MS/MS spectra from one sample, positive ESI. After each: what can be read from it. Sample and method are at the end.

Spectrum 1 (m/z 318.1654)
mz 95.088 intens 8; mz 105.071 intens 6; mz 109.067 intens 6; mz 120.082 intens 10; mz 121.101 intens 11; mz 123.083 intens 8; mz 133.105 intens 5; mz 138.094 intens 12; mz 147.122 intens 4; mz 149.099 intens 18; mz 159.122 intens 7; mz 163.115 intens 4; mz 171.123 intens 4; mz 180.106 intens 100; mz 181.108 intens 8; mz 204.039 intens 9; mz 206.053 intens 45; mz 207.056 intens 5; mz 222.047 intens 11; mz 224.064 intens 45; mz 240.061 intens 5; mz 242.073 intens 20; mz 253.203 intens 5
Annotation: Fragments with one fitting formula: 123.083 C8H11O+, 95.088 C7H11+. No confident formula. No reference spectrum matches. Eluted at 5.5 min.

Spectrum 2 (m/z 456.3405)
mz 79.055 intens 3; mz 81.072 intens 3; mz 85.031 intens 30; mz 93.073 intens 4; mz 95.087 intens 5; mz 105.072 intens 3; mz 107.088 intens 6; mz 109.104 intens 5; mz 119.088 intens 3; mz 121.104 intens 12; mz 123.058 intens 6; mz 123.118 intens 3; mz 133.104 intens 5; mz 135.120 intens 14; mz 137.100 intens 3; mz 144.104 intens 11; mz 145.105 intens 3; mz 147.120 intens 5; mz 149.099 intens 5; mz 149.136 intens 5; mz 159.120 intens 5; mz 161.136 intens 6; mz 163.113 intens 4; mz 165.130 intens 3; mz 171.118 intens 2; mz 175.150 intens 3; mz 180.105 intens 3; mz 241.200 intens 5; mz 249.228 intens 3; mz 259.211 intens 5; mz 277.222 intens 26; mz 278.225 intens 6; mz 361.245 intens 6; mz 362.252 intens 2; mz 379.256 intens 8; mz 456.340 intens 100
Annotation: Fragments with one fitting formula: 123.118 C9H15+, 121.104 C9H13+, 95.087 C7H11+, 85.031 C4H5O2+, 81.072 C6H9+, 79.055 C6H7+. No confident formula. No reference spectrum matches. Eluted at 5.5 min.

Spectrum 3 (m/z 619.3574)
mz 148.076 intens 13 [C9H10NO+]; mz 180.106 intens 11; mz 202.088 intens 69 [C12H12NO2+]; mz 203.091 intens 7; mz 313.159 intens 18; mz 314.162 intens 5; mz 315.174 intens 100; mz 316.178 intens 20; mz 325.160 intens 9; mz 327.175 intens 26; mz 328.177 intens 6; mz 331.962 intens 7; mz 351.966 intens 4; mz 393.978 intens 13; mz 413.985 intens 9; mz 415.980 intens 12; mz 436.174 intens 7; mz 438.176 intens 11; mz 454.204 intens 8 [C24H28N3O6+]; mz 455.997 intens 10; mz 457.991 intens 4; mz 476.003 intens 13; mz 477.999 intens 25; mz 495.208 intens 4; mz 496.217 intens 6; mz 540.016 intens 70; mz 541.021 intens 5; mz 558.025 intens 21; mz 617.341 intens 7; mz 619.356 intens 20 [C33H48N4NaO6+ precursor]
Annotation: [M+Na]+ of C33H48N4O6; best candidate, uncertain: Stercobilinogen, CCC1C(=O)NC(Cc2[nH]c(Cc3[nH]c(CC4NC(=O)C(C)C4CC)c(C)c3CCC(=O)O)c(CCC(=O)O)c2C)C1C. (p = 0.70). Eluted at 5.5 min.
Chance of each structure for C33H48N4O6 [M+Na]+: Stercobilinogen, CCC1C(=O)NC(Cc2[nH]c(Cc3[nH]c(CC4NC(=O)C(C)C4CC)c(C)c3CCC(=O)O)c(CCC(=O)O)c2C)C1C 0.70 | something else 0.30

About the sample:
Source: Mus musculus
Acquired on: maXis
Preparation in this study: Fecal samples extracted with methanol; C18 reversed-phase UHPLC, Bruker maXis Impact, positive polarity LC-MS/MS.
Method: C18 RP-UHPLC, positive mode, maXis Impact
Material: feces
Extract: methanol
Data set: SEED Mouse Fecal
